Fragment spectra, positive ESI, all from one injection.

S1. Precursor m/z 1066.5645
(120.0801 | 0.11)
(136.0762 | 0.08) <C8H10NO+>
(213.1244 | 0.11)
(217.1334 | 0.18) <C13H17N2O+>
(241.1188 | 0.38)
(245.1279 | 0.15) <C14H17N2O2+>
(316.1649 | 0.09) <C17H22N3O3+>
(318.1832 | 0.11)
(340.1859 | 0.36)
(341.1897 | 0.10)
(342.1817 | 0.09) <C19H24N3O3+>
(415.2342 | 0.10)
(475.2221 | 0.08)
(485.2386 | 0.18)
(505.2656 | 1.00)
(506.2714 | 0.30)
(562.3021 | 0.16)
(583.3257 | 0.09)
(584.3080 | 0.18)
(635.8544 | 0.08)
(749.3878 | 0.75)
(750.3905 | 0.32)
(802.4140 | 0.11)
(820.4235 | 0.22)
(821.4278 | 0.10)
(901.4831 | 0.11)
(902.4905 | 0.08)
(1066.5637 | 0.52) <C56H76N9O12+ precursor>
Annotation?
Tentative composition C56H76N9O12+. Likely class: Carboxylic acids and derivatives. A better scan would help confirm this. It comes off at 281 s.

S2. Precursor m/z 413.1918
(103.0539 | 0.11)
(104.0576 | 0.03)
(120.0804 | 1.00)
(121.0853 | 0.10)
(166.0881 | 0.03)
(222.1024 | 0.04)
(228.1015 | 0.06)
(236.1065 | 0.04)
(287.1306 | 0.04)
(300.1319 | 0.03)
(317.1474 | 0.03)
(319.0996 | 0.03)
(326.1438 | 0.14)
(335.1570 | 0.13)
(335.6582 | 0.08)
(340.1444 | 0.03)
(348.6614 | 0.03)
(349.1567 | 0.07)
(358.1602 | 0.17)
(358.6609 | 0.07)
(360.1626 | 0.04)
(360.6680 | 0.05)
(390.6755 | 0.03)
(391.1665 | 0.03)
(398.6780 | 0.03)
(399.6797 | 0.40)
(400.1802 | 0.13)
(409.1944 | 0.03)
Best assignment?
By mass alone: 103.0539 C8H7+. It comes off at 285 s.

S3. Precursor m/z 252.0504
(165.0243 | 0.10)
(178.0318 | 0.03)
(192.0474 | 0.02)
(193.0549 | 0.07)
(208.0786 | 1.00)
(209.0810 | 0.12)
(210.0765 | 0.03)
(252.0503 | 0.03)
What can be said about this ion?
Candidate ion formulas, none certain: C12H14NOS2+, score 0.41. It comes off at 395 s.

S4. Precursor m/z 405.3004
(105.0703 | 0.07) <C8H9+>
(107.0857 | 0.08) <C8H11+>
(115.0757 | 0.07) <C6H11O2+>
(119.0865 | 0.11)
(131.0850 | 0.07) <C10H11+>
(133.1000 | 0.12) <C10H13+>
(145.1005 | 0.15) <C11H13+>
(147.1167 | 0.14) <C11H15+>
(157.1011 | 0.09) <C12H13+>
(159.1167 | 0.18) <C12H15+>
(161.1332 | 0.11) <C12H17+>
(171.1152 | 0.07)
(173.1339 | 0.06)
(185.1321 | 0.10) <C14H17+>
(199.1477 | 0.18) <C15H19+>
(209.1346 | 0.08)
(211.1495 | 0.06)
(213.1632 | 0.29) <C16H21+>
(227.1417 | 0.14)
(227.1788 | 0.10) <C17H23+>
(239.1787 | 0.07)
(241.1939 | 0.07) <C18H25+>
(254.2035 | 0.08)
(259.1716 | 0.08)
(319.2408 | 0.11) <C24H31+ loss of CH10O4>
(337.2518 | 0.14) <C24H33O+ loss of CH8O3>
(369.2795 | 1.00) <C25H37O2+ loss of 2 H2O>
(370.2823 | 0.25)
Best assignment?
[M+H-H2O]+ of C25H42O5; probably Cholic Acid, Methyl Ester, COC(=O)CCC(C)C1CCC2C3C(O)CC4CC(O)CCC4(C)C3CC(O)C12C or a near isomer. Likely class: Steroids and steroid derivatives. It comes off at 358 s.

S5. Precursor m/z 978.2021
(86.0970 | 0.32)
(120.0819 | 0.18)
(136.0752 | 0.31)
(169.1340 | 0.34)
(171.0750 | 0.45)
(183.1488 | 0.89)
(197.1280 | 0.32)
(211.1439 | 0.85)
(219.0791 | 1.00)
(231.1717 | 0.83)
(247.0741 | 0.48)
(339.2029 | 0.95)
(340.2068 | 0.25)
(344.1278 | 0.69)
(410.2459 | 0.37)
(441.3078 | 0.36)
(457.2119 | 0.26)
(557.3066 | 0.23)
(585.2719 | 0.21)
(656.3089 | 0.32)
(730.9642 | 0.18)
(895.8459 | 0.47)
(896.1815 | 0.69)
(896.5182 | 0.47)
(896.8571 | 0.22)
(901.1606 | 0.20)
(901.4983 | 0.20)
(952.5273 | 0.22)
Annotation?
By mass alone: 169.1340 C9H17N2O+, 86.0970 C5H12N+. It comes off at 307 s.

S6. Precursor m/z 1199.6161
(217.1325 | 0.06) <C13H17N2O+>
(227.1020 | 0.17) <C10H15N2O4+>
(245.1158 | 0.14) <C15H17O3+>
(267.1479 | 0.07) <C17H19N2O+>
(295.1439 | 0.19) <C18H19N2O2+>
(316.1649 | 0.07) <C17H22N3O3+>
(326.1710 | 0.24)
(394.2124 | 0.24) <C23H28N3O3+>
(465.2495 | 0.21)
(466.2526 | 0.06)
(471.2242 | 0.14)
(491.2502 | 0.78)
(492.2534 | 0.21)
(562.3022 | 0.12)
(570.2924 | 0.17)
(583.3231 | 0.08)
(638.3272 | 0.07)
(681.3760 | 0.07)
(709.3711 | 0.28)
(710.3737 | 0.12)
(735.3714 | 1.00)
(736.3743 | 0.41)
(737.3779 | 0.11)
(806.4091 | 0.26)
(807.4122 | 0.11)
(1034.5381 | 0.11)
(1035.5377 | 0.06)
(1199.6152 | 0.70) <C64H83N10O13+ precursor>
Best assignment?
Tentative composition C64H83N10O13+. It comes off at 286 s.
Candidates for C64H82N10O13 [M+H]+, with the chance of each: CC(NC(=O)C(NC(=O)C(Cc1ccccc1)NC(=O)C(N)Cc1ccccc1)C(C)C)C(=O)N1CCCC1C(=O)NC(Cc1ccccc1)C(=O)N1CCCC1C(=O)NC(CCC(=O)O)C(=O)NC(C(=O)NC(Cc1ccccc1)C(=O)O)C(C)C (in silico) 0.11 | not listed 0.89

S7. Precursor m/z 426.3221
(107.0861 | 0.06) <C8H11+>
(119.0854 | 0.05) <C9H11+>
(145.1015 | 0.08) <C11H13+>
(147.1158 | 0.06) <C11H15+>
(213.1632 | 0.11) <C16H21+>
(227.1775 | 0.05)
(229.1623 | 0.05)
(245.1547 | 0.09)
(247.1720 | 0.09)
(259.1716 | 0.05)
(273.1833 | 0.06)
(319.2430 | 0.05)
(337.2565 | 0.07)
(355.2642 | 1.00) <C24H35O2+ loss of H9NO3>
(356.2628 | 0.27)
(373.2738 | 0.14) <C24H37O3+ loss of 2 H2O + NH3>
(411.2204 | 0.07)
Which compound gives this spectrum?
[M+NH4]+ of C24H40O5; probably cholic acid, CC(CCC(=O)O)C1CCC2C3C(O)CC4CC(O)CCC4(C)C3CC(O)C12C or a near isomer. Likely class: Steroids and steroid derivatives. A better scan would help confirm this. It comes off at 315 s.
Candidates for C24H40O5 [M+NH4]+, with the chance of each: cholic acid, CC(CCC(=O)O)C1CCC2C3C(O)CC4CC(O)CCC4(C)C3CC(O)C12C 0.33 | Muricholic acid, CC(CCC(=O)O)C1CCC2C3C(O)C(O)C4CC(O)CCC4(C)C3CCC12C 0.14 | 1,3,12-Trihydroxycholan-24-oic acid, CC(CCC(=O)O)C1CCC2C3CCC4CC(O)CC(O)C4(C)C3CC(O)C12C 0.04 | avicholic acid, CC(CCC(=O)O)C1C(O)CC2C3C(O)CC4CC(O)CCC4(C)C3CCC21C 0.04 | 6a,12a-Dihydroxylithocholic acid, CC(CCC(=O)O)C1CCC2C3CC(O)C4CC(O)CCC4(C)C3CC(O)C12C 0.03 | not listed 0.42

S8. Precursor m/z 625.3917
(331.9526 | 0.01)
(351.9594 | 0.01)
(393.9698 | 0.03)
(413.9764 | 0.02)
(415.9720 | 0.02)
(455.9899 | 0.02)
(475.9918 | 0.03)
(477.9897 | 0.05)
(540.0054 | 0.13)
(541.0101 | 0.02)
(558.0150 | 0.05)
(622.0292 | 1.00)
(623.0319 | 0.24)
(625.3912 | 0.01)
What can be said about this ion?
Composition C32H58NaO10+; not identified further. Another ion of the same compound would help confirm this. Much of the strong signal is not assigned to this ion. It comes off at 405 s.

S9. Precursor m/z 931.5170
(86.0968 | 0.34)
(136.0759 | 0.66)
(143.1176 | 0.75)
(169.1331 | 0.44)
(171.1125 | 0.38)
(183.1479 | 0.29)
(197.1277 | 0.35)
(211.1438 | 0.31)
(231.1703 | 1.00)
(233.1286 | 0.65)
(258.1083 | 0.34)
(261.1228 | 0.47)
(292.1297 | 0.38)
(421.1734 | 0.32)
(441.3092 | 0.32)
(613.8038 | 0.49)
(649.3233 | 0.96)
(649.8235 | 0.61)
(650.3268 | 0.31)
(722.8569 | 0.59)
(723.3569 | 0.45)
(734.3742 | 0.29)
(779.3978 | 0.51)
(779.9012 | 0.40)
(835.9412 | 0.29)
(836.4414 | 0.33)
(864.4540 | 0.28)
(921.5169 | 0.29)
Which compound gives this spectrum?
By mass alone: 136.0759 C8H10NO+, 86.0968 C5H12N+. It comes off at 293 s.

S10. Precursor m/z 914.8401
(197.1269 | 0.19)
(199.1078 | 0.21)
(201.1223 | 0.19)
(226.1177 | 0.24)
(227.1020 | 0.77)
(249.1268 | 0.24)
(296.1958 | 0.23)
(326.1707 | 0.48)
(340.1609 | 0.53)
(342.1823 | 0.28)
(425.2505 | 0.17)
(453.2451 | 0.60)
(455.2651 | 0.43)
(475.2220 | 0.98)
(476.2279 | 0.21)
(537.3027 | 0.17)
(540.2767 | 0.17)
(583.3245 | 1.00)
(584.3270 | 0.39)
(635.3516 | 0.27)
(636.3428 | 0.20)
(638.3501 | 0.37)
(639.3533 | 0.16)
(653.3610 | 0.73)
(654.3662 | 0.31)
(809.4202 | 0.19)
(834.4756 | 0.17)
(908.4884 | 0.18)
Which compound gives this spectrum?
No annotation. It comes off at 280 s.

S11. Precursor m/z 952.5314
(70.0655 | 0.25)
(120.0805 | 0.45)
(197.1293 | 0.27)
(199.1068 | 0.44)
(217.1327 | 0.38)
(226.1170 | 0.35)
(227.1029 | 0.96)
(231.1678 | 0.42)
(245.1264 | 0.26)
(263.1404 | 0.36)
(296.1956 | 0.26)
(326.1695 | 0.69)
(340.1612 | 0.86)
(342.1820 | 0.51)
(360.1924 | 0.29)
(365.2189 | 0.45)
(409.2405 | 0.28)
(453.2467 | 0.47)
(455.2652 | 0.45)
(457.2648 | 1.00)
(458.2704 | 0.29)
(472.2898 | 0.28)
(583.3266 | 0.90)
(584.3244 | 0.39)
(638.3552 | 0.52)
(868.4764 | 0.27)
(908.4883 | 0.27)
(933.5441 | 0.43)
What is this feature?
By mass alone: 70.0655 C4H8N+. It comes off at 300 s.

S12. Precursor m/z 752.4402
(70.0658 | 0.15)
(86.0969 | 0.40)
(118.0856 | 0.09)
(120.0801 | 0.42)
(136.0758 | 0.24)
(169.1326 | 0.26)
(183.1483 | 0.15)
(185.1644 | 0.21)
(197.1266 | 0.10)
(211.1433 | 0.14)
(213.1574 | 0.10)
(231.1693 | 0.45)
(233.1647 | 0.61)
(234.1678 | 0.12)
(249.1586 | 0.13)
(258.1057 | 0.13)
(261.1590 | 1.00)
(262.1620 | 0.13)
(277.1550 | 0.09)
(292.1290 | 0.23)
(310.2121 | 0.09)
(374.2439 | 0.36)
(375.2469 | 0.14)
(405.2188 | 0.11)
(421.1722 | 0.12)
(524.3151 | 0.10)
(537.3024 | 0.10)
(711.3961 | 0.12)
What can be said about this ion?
By mass alone: 136.0758 C8H10NO+, 118.0856 C5H12NO2+, 86.0969 C5H12N+, 70.0658 C4H8N+. It comes off at 290 s.

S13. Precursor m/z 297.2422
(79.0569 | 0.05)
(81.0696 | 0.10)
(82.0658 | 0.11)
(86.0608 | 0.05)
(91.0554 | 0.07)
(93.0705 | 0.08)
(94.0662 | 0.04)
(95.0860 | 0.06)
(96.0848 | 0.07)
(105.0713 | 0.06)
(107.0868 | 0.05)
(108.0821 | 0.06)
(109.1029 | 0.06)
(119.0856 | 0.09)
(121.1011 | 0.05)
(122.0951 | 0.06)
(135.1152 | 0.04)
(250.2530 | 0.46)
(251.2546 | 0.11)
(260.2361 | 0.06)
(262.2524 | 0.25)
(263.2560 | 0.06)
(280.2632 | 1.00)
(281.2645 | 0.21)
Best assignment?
Tentative composition C18H33O3+. This spectrum alone may not be enough to confirm it. Much of the strong signal is not assigned to this ion. It comes off at 351 s.

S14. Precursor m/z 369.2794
(95.0860 | 0.15) <C7H11+>
(105.0711 | 0.15)
(107.0859 | 0.29) <C8H11+>
(119.0853 | 0.37) <C9H11+>
(121.1013 | 0.15) <C9H13+>
(131.0862 | 0.20) <C10H11+>
(133.1012 | 0.35) <C10H13+>
(143.0849 | 0.18) <C11H11+>
(145.1002 | 0.42) <C11H13+>
(147.1161 | 0.38) <C11H15+>
(157.1008 | 0.21) <C12H13+>
(159.1165 | 0.37) <C12H15+>
(161.1320 | 0.22) <C12H17+>
(183.1173 | 0.17) <C14H15+>
(185.1324 | 0.33) <C14H17+>
(187.1483 | 0.15) <C14H19+>
(199.1478 | 0.38) <C15H19+>
(209.1321 | 0.20) <C16H17+>
(211.1484 | 0.38) <C16H19+>
(213.1632 | 0.44) <C16H21+>
(227.1426 | 0.24) <C16H19O+>
(227.1784 | 0.22) <C17H23+>
(229.1606 | 0.14)
(239.1792 | 0.16) <C18H23+>
(241.1942 | 0.16) <C18H25+>
(254.2023 | 0.17) <C19H26+•>
(337.2528 | 0.21) <C24H33O+ loss of CH4O>
(369.2789 | 1.00) <C25H37O2+ precursor>
What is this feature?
C25H37O2+; most likely C25H40O4 as [M+H-2H2O]+. No structure assigned. Likely class: Steroids and steroid derivatives. It comes off at 357 s.

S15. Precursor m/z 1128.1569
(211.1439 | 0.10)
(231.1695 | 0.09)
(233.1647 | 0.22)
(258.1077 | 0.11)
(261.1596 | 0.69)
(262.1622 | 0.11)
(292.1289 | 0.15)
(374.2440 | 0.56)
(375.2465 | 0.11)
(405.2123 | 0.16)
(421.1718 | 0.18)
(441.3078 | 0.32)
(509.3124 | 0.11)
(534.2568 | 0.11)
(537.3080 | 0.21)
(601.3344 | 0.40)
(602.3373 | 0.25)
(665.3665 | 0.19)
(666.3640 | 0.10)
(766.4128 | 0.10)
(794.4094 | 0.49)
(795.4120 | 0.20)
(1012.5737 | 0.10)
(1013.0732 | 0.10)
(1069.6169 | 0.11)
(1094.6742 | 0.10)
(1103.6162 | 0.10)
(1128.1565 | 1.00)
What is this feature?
Not annotated. It comes off at 289 s.

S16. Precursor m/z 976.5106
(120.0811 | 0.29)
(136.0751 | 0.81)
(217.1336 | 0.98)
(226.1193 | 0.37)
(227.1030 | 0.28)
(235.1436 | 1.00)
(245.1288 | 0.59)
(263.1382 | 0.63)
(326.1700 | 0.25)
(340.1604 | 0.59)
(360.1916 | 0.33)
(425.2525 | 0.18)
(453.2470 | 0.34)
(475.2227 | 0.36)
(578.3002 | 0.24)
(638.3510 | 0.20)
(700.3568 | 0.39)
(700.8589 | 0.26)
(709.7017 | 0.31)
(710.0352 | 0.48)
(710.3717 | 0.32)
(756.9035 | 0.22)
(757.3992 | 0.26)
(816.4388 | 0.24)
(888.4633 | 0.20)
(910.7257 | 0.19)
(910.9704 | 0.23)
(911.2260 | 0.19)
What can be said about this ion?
Unknown. It comes off at 284 s.

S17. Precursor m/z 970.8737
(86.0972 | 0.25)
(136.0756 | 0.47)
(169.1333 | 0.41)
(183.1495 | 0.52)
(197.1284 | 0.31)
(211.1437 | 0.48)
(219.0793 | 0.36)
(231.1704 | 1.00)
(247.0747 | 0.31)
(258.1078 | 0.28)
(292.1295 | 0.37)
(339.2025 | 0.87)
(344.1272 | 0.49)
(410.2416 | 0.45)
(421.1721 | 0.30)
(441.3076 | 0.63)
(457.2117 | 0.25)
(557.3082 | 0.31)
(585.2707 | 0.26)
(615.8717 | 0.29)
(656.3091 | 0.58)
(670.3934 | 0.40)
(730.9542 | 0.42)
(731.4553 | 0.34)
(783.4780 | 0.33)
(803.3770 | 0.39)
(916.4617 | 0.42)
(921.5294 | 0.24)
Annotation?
By mass alone: 136.0756 C8H10NO+. It comes off at 305 s.

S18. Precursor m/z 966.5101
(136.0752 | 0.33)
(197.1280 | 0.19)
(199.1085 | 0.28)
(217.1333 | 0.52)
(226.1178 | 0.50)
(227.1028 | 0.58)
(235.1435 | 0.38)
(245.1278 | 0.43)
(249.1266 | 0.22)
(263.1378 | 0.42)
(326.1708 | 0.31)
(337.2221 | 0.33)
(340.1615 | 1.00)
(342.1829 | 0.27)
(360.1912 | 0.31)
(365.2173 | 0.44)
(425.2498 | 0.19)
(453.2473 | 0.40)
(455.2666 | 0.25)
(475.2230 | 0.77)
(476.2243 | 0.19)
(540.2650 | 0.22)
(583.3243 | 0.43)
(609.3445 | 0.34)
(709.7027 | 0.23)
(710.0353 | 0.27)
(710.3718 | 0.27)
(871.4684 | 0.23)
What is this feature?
Unassigned. It comes off at 296 s.

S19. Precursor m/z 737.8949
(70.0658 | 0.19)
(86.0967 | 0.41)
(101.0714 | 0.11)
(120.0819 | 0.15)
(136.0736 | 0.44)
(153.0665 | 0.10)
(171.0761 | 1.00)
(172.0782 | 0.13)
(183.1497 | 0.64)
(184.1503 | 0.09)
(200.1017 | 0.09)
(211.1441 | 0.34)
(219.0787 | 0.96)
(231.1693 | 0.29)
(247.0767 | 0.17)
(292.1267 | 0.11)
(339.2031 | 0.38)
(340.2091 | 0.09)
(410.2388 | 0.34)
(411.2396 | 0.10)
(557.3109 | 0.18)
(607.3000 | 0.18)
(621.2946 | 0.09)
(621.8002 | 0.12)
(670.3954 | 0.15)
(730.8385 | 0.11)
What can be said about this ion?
By mass alone: 171.0761 C7H11N2O3+, 101.0714 C4H9N2O+, 86.0967 C5H12N+, 70.0658 C4H8N+. It comes off at 306 s.

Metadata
Organism or sample type: Mus musculus
Instrument: impact
Method: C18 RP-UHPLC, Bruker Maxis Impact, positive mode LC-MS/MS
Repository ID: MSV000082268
